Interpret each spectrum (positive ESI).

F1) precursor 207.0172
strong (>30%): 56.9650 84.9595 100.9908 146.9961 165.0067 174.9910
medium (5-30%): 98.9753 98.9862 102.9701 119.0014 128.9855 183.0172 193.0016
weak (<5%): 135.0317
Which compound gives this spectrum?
Likely calcium adduct ion: CaC6H10NO3Na+. Eluted at 20 s.

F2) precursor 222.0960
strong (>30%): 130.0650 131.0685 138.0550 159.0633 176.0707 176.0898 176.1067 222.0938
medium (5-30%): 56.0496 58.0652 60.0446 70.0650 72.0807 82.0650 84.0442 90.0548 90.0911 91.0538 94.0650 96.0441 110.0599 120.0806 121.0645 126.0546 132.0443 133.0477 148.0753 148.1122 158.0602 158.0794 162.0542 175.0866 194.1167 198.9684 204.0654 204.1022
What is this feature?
Tentative composition C8H16NO6+. Another ion of the same compound would help confirm this. Eluted at 47 s.

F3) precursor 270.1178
strong (>30%): 70.0651 85.0283 [C4H5O2+] 145.0493 [C6H9O4+]
medium (5-30%): 57.0337 [C3H5O+] 61.0285 [C2H5O2+] 69.0335 [C4H5O+] 69.0697 [C5H9+] 73.0646 [C4H9O+] 81.0333 [C5H5O+] 84.0441 84.0807 86.0963 90.0547 91.0387 [C3H7O3+] 95.0854 [C7H11+] 97.0282 [C5H5O2+] 98.0597 99.0439 [C5H7O2+] 109.0283 [C6H5O2+] 110.0712 121.0647 [C8H9O+] 127.0387 [C6H7O3+] 138.0910 156.0765 163.0598 [C6H11O5+] 183.1490 211.1438
weak (<5%): 71.0492 [C4H7O+]
Identity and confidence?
Tentative composition C9H20NO8+. Eluted at 49 s.

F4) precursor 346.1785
strong (>30%): 70.0651 [C4H8N+] 72.0807 [C4H10N+] 86.0962 [C5H12N+] 169.1333 [C9H17N2O+]
medium (5-30%): 152.0562 185.1645 [C10H21N2O+] 197.1282 [C10H17N2O2+] 213.1593 [C11H21N2O2+] 346.1779 [C15H28N3O4S+ precursor]
weak (<5%): 84.0805 [C5H10N+]
Which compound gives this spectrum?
[M+H]+ of C15H27N3O4S; probably Pro-Val-Met, CSCCC(NC(=O)C(NC(=O)C1CCCN1)C(C)C)C(=O)O or a near isomer. Class: Carboxylic acids and derivatives. Eluted at 60 s.
Structure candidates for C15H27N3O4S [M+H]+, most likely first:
- 71% Pro-Val-Met, CSCCC(NC(=O)C(NC(=O)C1CCCN1)C(C)C)C(=O)O
- 29% something else

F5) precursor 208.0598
strong (>30%): 162.0547 [C9H8NO2+ (loss of CH2O2)]
medium (5-30%): 161.9607 191.0788 208.0599 [C10H10NO4+ precursor]
weak (<5%): 134.0599 [C8H8NO+ (loss of C2H2O3)] 162.0908
Identity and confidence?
Ion C10H10NO4+, likely [M+H]+ of C10H9NO4; structure open. This scan alone may not settle the call. Eluted at 84 s.
Structure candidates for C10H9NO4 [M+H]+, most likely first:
- 14% 2-(6-hydroxy-2-oxo-1,3-dihydroindol-3-yl)acetic acid, O=C(O)CC1C(=O)Nc2cc(O)ccc21
- 6% 2-(5-hydroxy-2-oxo-1,3-dihydroindol-3-yl)acetic acid, O=C(O)CC1C(=O)Nc2ccc(O)cc21 (in silico)
- 4% 2-(7-hydroxy-2-oxo-1,3-dihydroindol-3-yl)acetic acid, O=C(O)CC1C(=O)Nc2c(O)cccc21
- 76% something else

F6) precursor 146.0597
strong (>30%): 146.0598 [C9H8NO+ precursor]
medium (5-30%): 86.0962 128.0493 [C9H6N+ (loss of H2O)]
weak (<5%): 91.0540 [C7H7+ (loss of C2HNO)] 100.0473 118.0649 [C8H8N+ (loss of CO)]
Annotation?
Ion formula C9H8NO+; adduct and structure open. Class: Indoles and derivatives. Possibly formed in the source. Eluted at 141 s.

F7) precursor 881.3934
strong (>30%): 70.0650 [C4H8N+] 145.0281 [C9H5O2+] 177.0542 [C10H9O3+] 441.2006 [C24H29N2O6+]
medium (5-30%): 72.0807 [C4H10N+] 84.0442 [C4H6NO+] 84.0806 [C5H10N+] 86.0962 [C5H12N+] 89.0383 [C7H5+] 117.0332 [C8H5O+] 120.0804 [C8H10N+] 149.0593 [C9H9O2+] 265.1540 [C14H21N2O3+]
weak (<5%): 101.0707 [C4H9N2O+] 110.0711 [C5H8N3+] 248.1276 [C14H18NO3+] 291.1329 [C15H19N2O4+]
What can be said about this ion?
Tentatively Diferuloyl putrescine, COc1cc(C=CC(=O)NCCCCNC(=O)C=Cc2ccc(O)c(OC)c2)ccc1O (C24H28N2O6, [2M+H]+). Another ion of the same compound would help confirm this. Eluted at 153 s.

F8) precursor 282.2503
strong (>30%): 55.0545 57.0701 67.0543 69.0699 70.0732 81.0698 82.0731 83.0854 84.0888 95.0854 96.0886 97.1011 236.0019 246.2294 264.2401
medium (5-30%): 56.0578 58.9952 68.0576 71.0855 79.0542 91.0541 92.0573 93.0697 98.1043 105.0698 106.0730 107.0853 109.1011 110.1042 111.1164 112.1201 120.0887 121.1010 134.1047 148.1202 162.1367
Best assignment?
Ion formula C18H33O2+; adduct and structure open. The selected precursor is its M+1 isotope peak. Eluted at 182 s.

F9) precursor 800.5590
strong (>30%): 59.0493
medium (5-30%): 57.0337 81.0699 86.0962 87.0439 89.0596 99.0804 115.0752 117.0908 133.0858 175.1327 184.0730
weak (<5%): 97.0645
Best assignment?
Fragments with one fitting formula: 133.0858 C6H13O3+, 117.0908 C6H13O2+, 115.0752 C6H11O2+, 99.0804 C6H11O+, 89.0596 C4H9O2+, 87.0439 C4H7O2+, 86.0962 C5H12N+, 81.0699 C6H9+, 59.0493 C3H7O+, 57.0337 C3H5O+. Eluted at 222 s.

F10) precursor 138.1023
strong (>30%): 138.1020 [C7H12N3+ precursor]
medium (5-30%): 56.0497 [C3H6N+ (loss of C4H6N2)] 69.0448 [C3H5N2+ (loss of C4H7N)] 70.0652 [C4H8N+ (loss of C3H4N2)] 80.0493 [C5H6N+ (loss of C2H6N2)] 82.0650 [C5H8N+ (loss of C2H4N2)] 83.0605 [C4H7N2+ (loss of C3H5N)] 94.0651 [C6H8N+ (loss of CH4N2)] 95.0602 [C5H7N2+ (loss of C2H5N)] 96.0439 96.0809 [C6H10N+ (loss of CH2N2)] 97.0759 [C5H9N2+ (loss of C2H3N)] 110.0599 110.0709 [C5H8N3+ (loss of C2H4)] 111.0912 [C6H11N2+ (loss of HCN)] 120.0443 121.0643 121.0755 [C7H9N2+ (loss of NH3)]
weak (<5%): 53.0388 [C4H5+ (loss of C3H7N3)] 54.0340 [C3H4N+ (loss of C4H8N2)] 55.0544 [C4H7+ (loss of C3H5N3)] 58.0651 [C3H8N+ (loss of C4H4N2)] 65.0385 [C5H5+ (loss of C2H7N3)] 67.0540 [C5H7+ (loss of C2H5N3)] 68.0493 [C4H6N+ (loss of C3H6N2)] 81.0445 [C4H5N2+ (loss of C3H7N)] 81.0572 85.0759 [C4H9N2+ (loss of C3H3N)] 92.0493 [C6H6N+ (loss of CH6N2)] 93.0693 95.0491 96.0554 [C4H6N3+ (loss of C3H6)] 96.0676 97.0393 111.0546 120.0549
Which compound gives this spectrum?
Ion formula C7H12N3+; adduct and structure open. Eluted at 227 s.

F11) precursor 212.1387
strong (>30%): 70.0650 [C4H8N+] 81.0447 [C4H5N2+] 86.0962 [C5H12N+] 97.0644 [C6H9O+] 194.0939 195.0759 212.1412 [C10H18N3O2+ precursor]
medium (5-30%): 54.0341 [C3H4N+] 55.0544 [C4H7+] 56.0497 [C3H6N+] 67.0541 [C5H7+] 68.0494 [C4H6N+] 69.0697 [C5H9+] 79.0544 [C6H7+] 81.0697 [C6H9+] 82.0648 [C5H8N+] 83.0489 84.0443 [C4H6NO+] 84.0806 [C5H10N+] 93.0695 [C7H9+] 96.0806 [C6H10N+] 98.0599 [C5H8NO+] 98.0714 [C4H8N3+] 110.0964 [C7H12N+] 111.0910 [C6H11N2+] 114.0659 [C4H8N3O+ (loss of C6H10O)] 125.0706 [C6H9N2O+ (loss of C4H9NO)] 125.1072 [C7H13N2+ (loss of C3H5NO2)] 138.1016 [C7H12N3+ (loss of C3H6O2)] 152.0709 [C8H10NO2+ (loss of C2H8N2)] 166.0847 166.0973 [C8H12N3O+ (loss of C2H6O)] 166.1337 [C9H16N3+ (loss of CH2O2)] 167.0808 [C8H11N2O2+ (loss of C2H7N)] 172.0739 194.1171
Best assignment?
Ion C10H18N3O2+, likely [M+H]+ of C10H17N3O2; structure open. Eluted at 304 s.
Structure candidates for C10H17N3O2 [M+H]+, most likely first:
- 13% 2-(1H-imidazol-5-ylmethylamino)-4-methylpentanoic acid, CC(C)CC(NCc1cnc[nH]1)C(=O)O
- 11% CCC(C)C(NCc1cnc[nH]1)C(=O)O (in silico)
- 76% something else

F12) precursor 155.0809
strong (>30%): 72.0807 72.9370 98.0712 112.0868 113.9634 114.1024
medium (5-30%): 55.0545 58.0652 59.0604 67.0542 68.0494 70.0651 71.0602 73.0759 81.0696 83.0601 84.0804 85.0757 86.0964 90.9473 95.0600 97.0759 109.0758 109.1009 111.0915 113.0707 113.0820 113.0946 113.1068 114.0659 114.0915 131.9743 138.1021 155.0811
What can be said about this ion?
Ion formula C7H11N2O2+; adduct and structure open. Eluted at 334 s.

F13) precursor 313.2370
strong (>30%): 57.0701 [C4H9+] 67.0542 [C5H7+] 71.0855 [C5H11+] 81.0699 [C6H9+] 83.0854 [C6H11+] 84.9596 95.0853 [C7H11+] 295.2255 [C18H31O3+ (loss of H2O)]
medium (5-30%): 55.0546 [C4H7+] 57.0336 [C3H5O+] 69.0699 [C5H9+] 71.0490 [C4H7O+] 72.0808 79.0541 [C6H7+] 85.1012 [C6H13+] 91.0539 [C7H7+] 93.0697 [C7H9+] 97.1011 [C7H13+] 102.9701 105.0697 [C8H9+] 107.0854 [C8H11+] 109.1010 [C8H13+] 119.0855 [C9H11+] 123.1166 [C9H15+] 133.1013 [C10H13+] 141.1270 [C9H17O+] 171.1156 [C13H15+] 174.8998 192.9105 248.8622 248.9000 266.8716 266.9124 271.9170 277.2184
weak (<5%): 83.0489 [C5H7O+]
Annotation?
Ion formula C18H33O4+; adduct and structure open. Eluted at 350 s.

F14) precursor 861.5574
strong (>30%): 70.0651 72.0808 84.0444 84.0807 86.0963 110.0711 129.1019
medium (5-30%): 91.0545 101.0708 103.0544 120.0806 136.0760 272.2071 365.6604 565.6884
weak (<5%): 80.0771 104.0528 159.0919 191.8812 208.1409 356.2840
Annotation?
Fragments with one fitting formula: 129.1019 C6H13N2O+, 120.0806 C8H10N+, 110.0711 C5H8N3+, 103.0544 C8H7+, 101.0708 C4H9N2O+, 91.0545 C7H7+, 86.0963 C5H12N+, 84.0807 C5H10N+, 84.0444 C4H6NO+, 72.0808 C4H10N+, 70.0651 C4H8N+. Often a marker: 120.0806 (phenylalanine immonium), 110.0711 (histidine immonium), 86.0963 (leucine or isoleucine immonium); isomers are possible. Eluted at 354 s.

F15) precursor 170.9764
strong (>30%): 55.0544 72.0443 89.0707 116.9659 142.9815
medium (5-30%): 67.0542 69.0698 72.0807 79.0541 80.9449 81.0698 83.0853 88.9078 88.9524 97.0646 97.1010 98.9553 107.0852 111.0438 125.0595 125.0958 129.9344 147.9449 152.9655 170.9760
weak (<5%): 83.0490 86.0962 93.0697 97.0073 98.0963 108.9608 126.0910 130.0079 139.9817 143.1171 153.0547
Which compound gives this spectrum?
Neutral losses: CO to 142.9815. Eluted at 434 s.

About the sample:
Species: Mus musculus
Instrument: Q Exactive
Run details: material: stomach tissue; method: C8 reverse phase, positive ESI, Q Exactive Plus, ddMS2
Title: Mice GIMap Stomach Positive
